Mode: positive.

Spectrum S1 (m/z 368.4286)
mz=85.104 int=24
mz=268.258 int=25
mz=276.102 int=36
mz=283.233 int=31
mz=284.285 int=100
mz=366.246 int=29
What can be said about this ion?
Ion formula probably C25H54N+. A better scan would help confirm this. It comes off at 453 s.

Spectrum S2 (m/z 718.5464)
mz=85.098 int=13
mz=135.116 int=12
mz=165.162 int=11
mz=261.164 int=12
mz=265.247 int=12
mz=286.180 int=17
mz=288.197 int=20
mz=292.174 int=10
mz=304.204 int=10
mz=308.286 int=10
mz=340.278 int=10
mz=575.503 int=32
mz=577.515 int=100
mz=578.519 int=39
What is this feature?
The ion is C39H77NO8P+. Likely class: Glycerophospholipids. A better scan would help confirm this. (p = 0.91). It comes off at 453 s.
Peak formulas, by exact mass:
135.116 C10H15+
165.162 C12H21+
261.164 C20H21+
288.197 C18H26NO2+
575.503 C37H67O4+

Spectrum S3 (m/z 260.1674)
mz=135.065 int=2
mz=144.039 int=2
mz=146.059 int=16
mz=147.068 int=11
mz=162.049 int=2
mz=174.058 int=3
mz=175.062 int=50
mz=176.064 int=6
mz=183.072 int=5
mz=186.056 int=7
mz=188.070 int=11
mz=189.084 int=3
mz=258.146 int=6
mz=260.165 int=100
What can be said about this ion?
Likely formula C16H21NO2 ([M+H]+, ion C16H22NO2+). (p = 0.76). It comes off at 454 s.
Structure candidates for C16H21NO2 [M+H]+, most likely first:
2-heptyl-3-hydroxy-4(1H)-Quinolone, CCCCCCCc1nc2ccccc2c(O)c1O, p=0.25
not listed, p=0.75
Peak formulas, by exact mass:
146.059 C9H8NO+
188.070 C11H10NO2+ loss of C5H12
260.165 C16H22NO2+ (precursor)

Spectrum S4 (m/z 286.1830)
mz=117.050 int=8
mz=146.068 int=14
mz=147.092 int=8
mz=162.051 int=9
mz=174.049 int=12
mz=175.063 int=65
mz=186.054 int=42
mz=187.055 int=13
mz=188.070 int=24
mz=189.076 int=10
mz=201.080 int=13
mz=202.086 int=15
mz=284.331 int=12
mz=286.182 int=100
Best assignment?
Ion formula probably C18H24NO2+. (p = 0.57). It comes off at 455 s.
Structure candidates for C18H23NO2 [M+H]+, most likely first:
1-hydroxy-2-(non-1-en-1-yl)quinolin-4-one, CCCCCCCC=Cc1cc(=O)c2ccccc2n1O, p=0.22
not listed, p=0.78
Peak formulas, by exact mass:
186.054 C11H8NO2+
188.070 C11H10NO2+ loss of C7H14
202.086 C12H12NO2+ loss of C6H12
286.182 C18H24NO2+ (precursor)

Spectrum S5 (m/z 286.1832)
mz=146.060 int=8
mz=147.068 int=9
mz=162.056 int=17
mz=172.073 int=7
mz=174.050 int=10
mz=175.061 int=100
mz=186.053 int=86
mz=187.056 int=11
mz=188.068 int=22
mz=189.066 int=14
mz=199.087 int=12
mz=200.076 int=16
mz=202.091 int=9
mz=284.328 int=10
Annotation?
Probably not a sample metabolite as such: calcium adduct ion, CaC15H29NNa+. (p = 0.79). It comes off at 457 s.

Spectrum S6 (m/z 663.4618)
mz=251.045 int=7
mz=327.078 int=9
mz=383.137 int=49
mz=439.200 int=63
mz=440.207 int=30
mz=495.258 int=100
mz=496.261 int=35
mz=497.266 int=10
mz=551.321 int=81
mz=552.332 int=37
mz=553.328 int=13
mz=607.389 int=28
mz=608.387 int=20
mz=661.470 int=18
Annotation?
Ion formula probably C42H64O4P+. A better scan would help confirm this. Much of the strong signal is not assigned to this ion. It comes off at 463 s.

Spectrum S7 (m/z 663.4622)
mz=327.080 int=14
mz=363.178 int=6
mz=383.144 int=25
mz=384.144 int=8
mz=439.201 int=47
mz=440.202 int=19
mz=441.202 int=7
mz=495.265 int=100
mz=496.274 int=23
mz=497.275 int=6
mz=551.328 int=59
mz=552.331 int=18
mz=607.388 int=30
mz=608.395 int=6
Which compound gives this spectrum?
Likely Tris(2,4-di-tert-butylphenyl)phosphate, CC(C)(C)c1ccc(OP(=O)(Oc2ccc(C(C)(C)C)cc2C(C)(C)C)Oc2ccc(C(C)(C)C)cc2C(C)(C)C)c(C(C)(C)C)c1 (C42H63O4P, [M+H]+). Likely class: Organic phosphoric acids and derivatives. (p = 0.84). It comes off at 465 s.
Structure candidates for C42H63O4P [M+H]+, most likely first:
Tris(2,4-di-tert-butylphenyl)phosphate, CC(C)(C)c1ccc(OP(=O)(Oc2ccc(C(C)(C)C)cc2C(C)(C)C)Oc2ccc(C(C)(C)C)cc2C(C)(C)C)c(C(C)(C)C)c1, p=0.84
not listed, p=0.16
Peak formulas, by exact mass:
363.178 C27H23O+
383.144 C22H24O4P+
439.201 C26H32O4P+
495.265 C30H40O4P+
551.328 C34H48O4P+
607.388 C38H56O4P+ loss of C4H8

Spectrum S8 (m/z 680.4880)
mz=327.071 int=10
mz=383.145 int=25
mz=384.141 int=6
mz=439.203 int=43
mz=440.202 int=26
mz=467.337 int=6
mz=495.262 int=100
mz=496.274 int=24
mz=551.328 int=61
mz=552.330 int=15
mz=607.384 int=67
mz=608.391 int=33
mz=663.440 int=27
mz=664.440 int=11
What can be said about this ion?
Ion formula probably C42H67NO4P+. Likely class: Organic phosphoric acids and derivatives. (p = 0.86). It comes off at 465 s.
Peak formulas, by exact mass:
383.145 C22H24O4P+
439.203 C26H32O4P+
440.202 C25H31NO4P+
495.262 C30H40O4P+
551.328 C34H48O4P+
608.391 C37H55NO4P+ loss of C5H12

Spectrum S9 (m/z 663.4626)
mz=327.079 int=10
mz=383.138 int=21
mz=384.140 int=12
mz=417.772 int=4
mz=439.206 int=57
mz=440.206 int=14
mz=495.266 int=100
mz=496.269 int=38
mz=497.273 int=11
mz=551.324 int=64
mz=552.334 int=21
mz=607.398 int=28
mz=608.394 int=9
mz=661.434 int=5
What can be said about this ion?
Likely Tris(2,4-di-tert-butylphenyl)phosphate, CC(C)(C)c1ccc(OP(=O)(Oc2ccc(C(C)(C)C)cc2C(C)(C)C)Oc2ccc(C(C)(C)C)cc2C(C)(C)C)c(C(C)(C)C)c1 (C42H63O4P, [M+H]+). Likely class: Organic phosphoric acids and derivatives. (p = 0.83). It comes off at 473 s.
Structure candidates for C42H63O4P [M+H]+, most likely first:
Tris(2,4-di-tert-butylphenyl)phosphate, CC(C)(C)c1ccc(OP(=O)(Oc2ccc(C(C)(C)C)cc2C(C)(C)C)Oc2ccc(C(C)(C)C)cc2C(C)(C)C)c(C(C)(C)C)c1, p=0.83
not listed, p=0.17
Peak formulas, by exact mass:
383.138 C22H24O4P+
439.206 C26H32O4P+
495.266 C30H40O4P+
551.324 C34H48O4P+
607.398 C38H56O4P+ loss of C4H8

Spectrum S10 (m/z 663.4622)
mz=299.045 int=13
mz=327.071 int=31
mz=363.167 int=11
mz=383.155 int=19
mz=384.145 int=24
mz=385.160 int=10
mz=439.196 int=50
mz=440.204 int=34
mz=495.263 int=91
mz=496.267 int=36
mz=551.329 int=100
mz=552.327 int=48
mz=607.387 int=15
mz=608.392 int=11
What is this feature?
Likely Tris(2,4-di-tert-butylphenyl)phosphate, CC(C)(C)c1ccc(OP(=O)(Oc2ccc(C(C)(C)C)cc2C(C)(C)C)Oc2ccc(C(C)(C)C)cc2C(C)(C)C)c(C(C)(C)C)c1 (C42H63O4P, [M+H]+). Likely class: Organic phosphoric acids and derivatives. (p = 0.81). It comes off at 475 s.
Structure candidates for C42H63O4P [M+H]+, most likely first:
Tris(2,4-di-tert-butylphenyl)phosphate, CC(C)(C)c1ccc(OP(=O)(Oc2ccc(C(C)(C)C)cc2C(C)(C)C)Oc2ccc(C(C)(C)C)cc2C(C)(C)C)c(C(C)(C)C)c1, p=0.81
not listed, p=0.19
Peak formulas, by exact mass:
299.045 C16H12O4P+
385.160 C22H26O4P+
495.263 C30H40O4P+
551.329 C34H48O4P+
607.387 C38H56O4P+ loss of C4H8

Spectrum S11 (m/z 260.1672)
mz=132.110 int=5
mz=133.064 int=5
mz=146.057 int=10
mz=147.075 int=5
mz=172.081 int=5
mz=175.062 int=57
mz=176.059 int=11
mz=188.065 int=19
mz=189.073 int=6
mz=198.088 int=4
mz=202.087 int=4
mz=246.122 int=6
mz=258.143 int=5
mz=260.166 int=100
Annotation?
Likely formula C16H21NO2 ([M+H]+, ion C16H22NO2+). Likely class: Quinolines and derivatives. A better scan would help confirm this. (p = 0.92). It comes off at 479 s.
Structure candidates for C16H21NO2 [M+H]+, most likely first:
2-heptyl-3-hydroxy-4(1H)-Quinolone, CCCCCCCc1nc2ccccc2c(O)c1O, p=0.42
2-heptan-2-yl-3-hydroxy-1H-quinolin-4-one, CCCCCC(C)c1[nH]c2ccccc2c(=O)c1O, p=0.05
not listed, p=0.53
Peak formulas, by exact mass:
133.064 C9H9O+
202.087 C12H12NO2+ loss of C4H10
260.166 C16H22NO2+ (precursor)

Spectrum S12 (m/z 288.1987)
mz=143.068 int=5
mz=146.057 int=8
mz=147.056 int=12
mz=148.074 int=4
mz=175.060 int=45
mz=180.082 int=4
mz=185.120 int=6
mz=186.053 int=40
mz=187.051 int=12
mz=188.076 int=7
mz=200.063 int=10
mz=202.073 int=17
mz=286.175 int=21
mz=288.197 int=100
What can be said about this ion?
Ion formula probably C18H26NO2+. A better scan would help confirm this. Much of the strong signal is not assigned to this ion. It comes off at 480 s.

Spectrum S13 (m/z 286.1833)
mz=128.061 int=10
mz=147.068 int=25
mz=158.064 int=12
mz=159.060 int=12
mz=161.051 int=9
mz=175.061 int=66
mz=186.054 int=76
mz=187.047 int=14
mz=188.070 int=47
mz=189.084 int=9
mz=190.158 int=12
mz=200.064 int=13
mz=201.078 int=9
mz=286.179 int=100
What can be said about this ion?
Probably not a sample metabolite as such: calcium adduct ion, CaC15H29NNa+. (p = 0.79). It comes off at 482 s.

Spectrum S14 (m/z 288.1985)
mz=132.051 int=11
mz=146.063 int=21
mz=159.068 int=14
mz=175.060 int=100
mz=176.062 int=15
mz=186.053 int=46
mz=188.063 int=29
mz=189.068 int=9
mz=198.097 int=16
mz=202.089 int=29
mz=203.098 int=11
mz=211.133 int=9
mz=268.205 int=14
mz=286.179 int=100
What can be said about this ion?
Probably not a sample metabolite as such: calcium adduct ion, CaC17H30N+. (p = 0.56). It comes off at 490 s.

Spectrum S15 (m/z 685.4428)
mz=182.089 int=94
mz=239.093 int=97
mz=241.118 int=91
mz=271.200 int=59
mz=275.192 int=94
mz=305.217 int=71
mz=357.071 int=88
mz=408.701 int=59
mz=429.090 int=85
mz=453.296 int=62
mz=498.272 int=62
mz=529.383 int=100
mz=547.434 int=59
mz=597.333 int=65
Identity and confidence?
Ion formula probably C42H63NaO4P+. Another ion of the same compound would help confirm this. It comes off at 492 s.

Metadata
Source: Pseudomonas aeruginosa
MS platform: microTOF LC
Strain: PA14
Genotype: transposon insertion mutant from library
Extract: ethyl acetate/methanol
Study: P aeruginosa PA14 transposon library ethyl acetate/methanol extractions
Tags: proteomics
